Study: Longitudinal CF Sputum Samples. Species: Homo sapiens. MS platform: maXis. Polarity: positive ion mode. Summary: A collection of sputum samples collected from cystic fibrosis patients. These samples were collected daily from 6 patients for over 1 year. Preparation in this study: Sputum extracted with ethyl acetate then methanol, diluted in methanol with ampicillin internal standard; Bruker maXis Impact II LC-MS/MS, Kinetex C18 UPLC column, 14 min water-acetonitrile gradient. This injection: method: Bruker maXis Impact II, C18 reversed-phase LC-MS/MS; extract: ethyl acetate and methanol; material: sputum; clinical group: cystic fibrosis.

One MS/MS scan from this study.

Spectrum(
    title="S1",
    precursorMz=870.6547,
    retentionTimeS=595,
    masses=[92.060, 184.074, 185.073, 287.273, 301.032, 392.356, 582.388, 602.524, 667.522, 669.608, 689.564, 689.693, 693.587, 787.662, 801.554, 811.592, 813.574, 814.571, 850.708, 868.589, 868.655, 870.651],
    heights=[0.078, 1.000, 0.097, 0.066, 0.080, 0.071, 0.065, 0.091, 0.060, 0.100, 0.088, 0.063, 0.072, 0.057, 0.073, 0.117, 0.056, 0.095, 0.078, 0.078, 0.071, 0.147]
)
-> Tentatively the lipid PS 43:1 (C49H94NO10P, [M+H-H2O]+). (p = 0.51).
Peak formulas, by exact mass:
287.273: C21H35+
582.388: C32H57NO6P+
602.524: C35H73NO4P+
667.522: C36H76O8P+
870.651: C49H93NO9P+ (precursor)
